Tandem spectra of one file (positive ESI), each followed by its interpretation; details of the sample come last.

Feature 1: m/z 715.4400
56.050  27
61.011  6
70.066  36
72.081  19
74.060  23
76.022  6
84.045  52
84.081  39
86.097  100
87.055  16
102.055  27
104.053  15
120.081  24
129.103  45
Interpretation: Small ions: 129.103 C6H13N2O+, 120.081 C8H10N+, 102.055 C4H8NO2+, 87.055 C3H7N2O+, 86.097 C5H12N+, 84.081 C5H10N+, 84.045 C4H6NO+, 74.060 C3H8NO+, 72.081 C4H10N+, 70.066 C4H8N+, 56.050 C3H6N+. Often a marker: 120.081 (phenylalanine immonium), 86.097 (leucine or isoleucine immonium), 84.081 (lysine or pipecolate immonium); isomers are possible. Retention 12.0 min.

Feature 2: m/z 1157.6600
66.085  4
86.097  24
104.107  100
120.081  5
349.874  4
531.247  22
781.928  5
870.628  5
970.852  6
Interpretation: Tentatively the lipid LPC 22:6 (C30H50NO7P, [2M+Na]+). This ion alone may not settle the call. Confidence 0.64. Retention 6.1 min.
Annotated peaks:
120.081 = C8H10N+
104.107 = C5H14NO+
86.097 = C5H12N+

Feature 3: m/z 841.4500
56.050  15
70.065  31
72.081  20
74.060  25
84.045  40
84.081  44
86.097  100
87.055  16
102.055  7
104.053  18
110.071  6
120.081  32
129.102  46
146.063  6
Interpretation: Small ions: 129.102 C6H13N2O+, 120.081 C8H10N+, 110.071 C5H8N3+, 102.055 C4H8NO2+, 87.055 C3H7N2O+, 86.097 C5H12N+, 84.081 C5H10N+, 84.045 C4H6NO+, 74.060 C3H8NO+, 72.081 C4H10N+, 70.065 C4H8N+, 56.050 C3H6N+. Often a marker: 120.081 (phenylalanine immonium), 86.097 (leucine or isoleucine immonium), 84.081 (lysine or pipecolate immonium); isomers are possible. Retention 6.3 min.

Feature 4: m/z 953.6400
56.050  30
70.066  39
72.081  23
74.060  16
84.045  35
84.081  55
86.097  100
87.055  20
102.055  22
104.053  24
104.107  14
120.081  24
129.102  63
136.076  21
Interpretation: Small ions: 136.076 C8H10NO+, 129.102 C6H13N2O+, 120.081 C8H10N+, 104.107 C5H14NO+, 102.055 C4H8NO2+, 87.055 C3H7N2O+, 86.097 C5H12N+, 84.081 C5H10N+, 84.045 C4H6NO+, 74.060 C3H8NO+, 72.081 C4H10N+, 70.066 C4H8N+, 56.050 C3H6N+. Often a marker: 136.076 (tyrosine immonium), 120.081 (phenylalanine immonium), 86.097 (leucine or isoleucine immonium); isomers are possible. Retention 6.1 min.

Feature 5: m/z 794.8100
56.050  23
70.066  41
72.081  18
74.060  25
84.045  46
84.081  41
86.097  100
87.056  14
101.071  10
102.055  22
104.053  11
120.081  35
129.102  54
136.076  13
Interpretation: Small ions: 136.076 C8H10NO+, 129.102 C6H13N2O+, 120.081 C8H10N+, 102.055 C4H8NO2+, 101.071 C4H9N2O+, 87.056 C3H7N2O+, 86.097 C5H12N+, 84.081 C5H10N+, 84.045 C4H6NO+, 74.060 C3H8NO+, 72.081 C4H10N+, 70.066 C4H8N+, 56.050 C3H6N+. Often a marker: 120.081 (phenylalanine immonium), 86.097 (leucine or isoleucine immonium), 84.081 (lysine or pipecolate immonium); isomers are possible. Retention 5.8 min.

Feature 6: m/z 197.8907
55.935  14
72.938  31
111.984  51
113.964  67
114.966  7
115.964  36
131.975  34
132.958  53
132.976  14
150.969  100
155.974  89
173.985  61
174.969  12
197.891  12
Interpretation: Reads as inorganic or metal-containing ion. Confidence 0.80. Retention 12.2 min.

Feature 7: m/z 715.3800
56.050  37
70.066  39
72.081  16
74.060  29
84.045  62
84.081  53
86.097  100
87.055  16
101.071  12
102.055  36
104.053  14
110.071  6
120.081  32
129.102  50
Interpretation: Small ions: 129.102 C6H13N2O+, 120.081 C8H10N+, 110.071 C5H8N3+, 102.055 C4H8NO2+, 101.071 C4H9N2O+, 87.055 C3H7N2O+, 86.097 C5H12N+, 84.081 C5H10N+, 84.045 C4H6NO+, 74.060 C3H8NO+, 72.081 C4H10N+, 70.066 C4H8N+, 56.050 C3H6N+. Often a marker: 120.081 (phenylalanine immonium), 86.097 (leucine or isoleucine immonium), 84.081 (lysine or pipecolate immonium); isomers are possible. Retention 12.0 min.

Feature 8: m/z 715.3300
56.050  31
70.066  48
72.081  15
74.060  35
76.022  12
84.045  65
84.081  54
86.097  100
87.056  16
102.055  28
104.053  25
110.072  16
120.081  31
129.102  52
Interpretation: Small ions: 129.102 C6H13N2O+, 120.081 C8H10N+, 110.072 C5H8N3+, 102.055 C4H8NO2+, 87.056 C3H7N2O+, 86.097 C5H12N+, 84.081 C5H10N+, 84.045 C4H6NO+, 74.060 C3H8NO+, 72.081 C4H10N+, 70.066 C4H8N+, 56.050 C3H6N+. Often a marker: 120.081 (phenylalanine immonium), 110.072 (histidine immonium), 86.097 (leucine or isoleucine immonium); isomers are possible. Retention 12.0 min.

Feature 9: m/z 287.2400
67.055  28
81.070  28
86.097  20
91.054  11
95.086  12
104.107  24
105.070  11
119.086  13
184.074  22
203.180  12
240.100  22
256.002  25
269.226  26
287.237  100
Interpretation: Small ions: 104.107 C5H14NO+, 86.097 C5H12N+, 81.070 C6H9+, 67.055 C5H7+. Often a marker: 104.107 (choline); isomers are possible. Retention 5.9 min.

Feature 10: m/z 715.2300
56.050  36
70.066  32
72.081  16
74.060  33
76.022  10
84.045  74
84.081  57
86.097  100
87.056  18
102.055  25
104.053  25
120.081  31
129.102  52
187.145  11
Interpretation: Small ions: 129.102 C6H13N2O+, 120.081 C8H10N+, 102.055 C4H8NO2+, 87.056 C3H7N2O+, 86.097 C5H12N+, 84.081 C5H10N+, 84.045 C4H6NO+, 74.060 C3H8NO+, 72.081 C4H10N+, 70.066 C4H8N+, 56.050 C3H6N+. Often a marker: 120.081 (phenylalanine immonium), 86.097 (leucine or isoleucine immonium), 84.081 (lysine or pipecolate immonium); isomers are possible. Retention 12.0 min.

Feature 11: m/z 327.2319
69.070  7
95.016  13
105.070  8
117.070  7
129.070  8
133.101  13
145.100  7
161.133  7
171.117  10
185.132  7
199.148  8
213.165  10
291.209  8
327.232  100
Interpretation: Ion formula C22H31O2+; adduct and structure open. Confidence 0.96. Retention 6.4 min.
Annotated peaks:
327.232 = C22H31O2+ precursor
213.165 = C16H21+
199.148 = C15H19+
171.117 = C13H15+
161.133 = C12H17+
133.101 = C10H13+
129.070 = C10H9+
117.070 = C9H9+
105.070 = C8H9+
69.070 = C5H9+

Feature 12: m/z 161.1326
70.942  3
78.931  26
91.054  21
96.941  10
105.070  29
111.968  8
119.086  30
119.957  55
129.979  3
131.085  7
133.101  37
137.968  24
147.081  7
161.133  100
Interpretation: Ion formula C12H17+; adduct and structure open. A better scan would help confirm this. Retention 7.6 min.

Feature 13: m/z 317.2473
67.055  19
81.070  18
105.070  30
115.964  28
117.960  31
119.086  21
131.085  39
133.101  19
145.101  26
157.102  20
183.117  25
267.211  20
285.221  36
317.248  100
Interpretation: Tentatively the lipid FA 20:4;O methyl ester (C21H34O3, [M+H-H2O]+). Confidence 0.53. Retention 7.2 min.
Annotated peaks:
317.248 = C21H33O2+ precursor
285.221 = C20H29O+ (CH4O lost)
267.211 = C20H27+ (CH6O2 lost)
157.102 = C12H13+
145.101 = C11H13+
133.101 = C10H13+
131.085 = C10H11+
119.086 = C9H11+
105.070 = C8H9+
81.070 = C6H9+
67.055 = C5H7+

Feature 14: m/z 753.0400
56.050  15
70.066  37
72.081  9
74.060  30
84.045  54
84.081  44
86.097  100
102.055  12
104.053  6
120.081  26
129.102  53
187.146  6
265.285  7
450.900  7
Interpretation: Small ions: 129.102 C6H13N2O+, 120.081 C8H10N+, 102.055 C4H8NO2+, 86.097 C5H12N+, 84.081 C5H10N+, 84.045 C4H6NO+, 74.060 C3H8NO+, 72.081 C4H10N+, 70.066 C4H8N+, 56.050 C3H6N+. Often a marker: 120.081 (phenylalanine immonium), 86.097 (leucine or isoleucine immonium), 84.081 (lysine or pipecolate immonium); isomers are possible. Retention 6.1 min.

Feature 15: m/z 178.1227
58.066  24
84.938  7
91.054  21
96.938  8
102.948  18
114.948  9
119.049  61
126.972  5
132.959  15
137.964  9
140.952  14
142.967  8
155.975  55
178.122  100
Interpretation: Ion formula C11H16NO+; adduct and structure open. Retention 11.8 min.

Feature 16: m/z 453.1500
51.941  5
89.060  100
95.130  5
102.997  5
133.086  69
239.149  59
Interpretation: Candidate ion formulas, none certain: C23H26NaO8+ 0.09. Small ions: 89.060 C4H9O2+. Often a marker: 89.060 (polyethylene glycol unit); isomers are possible. Retention 7.5 min.

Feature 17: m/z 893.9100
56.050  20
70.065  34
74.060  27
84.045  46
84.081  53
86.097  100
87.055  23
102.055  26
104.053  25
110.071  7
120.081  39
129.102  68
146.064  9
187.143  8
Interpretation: Small ions: 129.102 C6H13N2O+, 120.081 C8H10N+, 110.071 C5H8N3+, 102.055 C4H8NO2+, 87.055 C3H7N2O+, 86.097 C5H12N+, 84.081 C5H10N+, 84.045 C4H6NO+, 74.060 C3H8NO+, 70.065 C4H8N+, 56.050 C3H6N+. Often a marker: 120.081 (phenylalanine immonium), 86.097 (leucine or isoleucine immonium), 84.081 (lysine or pipecolate immonium); isomers are possible. Retention 6.3 min.

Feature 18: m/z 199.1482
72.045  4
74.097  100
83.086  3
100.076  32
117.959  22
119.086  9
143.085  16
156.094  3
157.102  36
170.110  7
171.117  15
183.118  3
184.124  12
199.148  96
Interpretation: Ion formula C15H19+; adduct and structure open. Retention 7.6 min.

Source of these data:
Organism: Mus musculus
Acquired on: Q Exactive
Extract: methanol-water (1:1)
Method: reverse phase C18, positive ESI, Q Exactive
Dataset: ABX 3D Mouse Plates 1-16
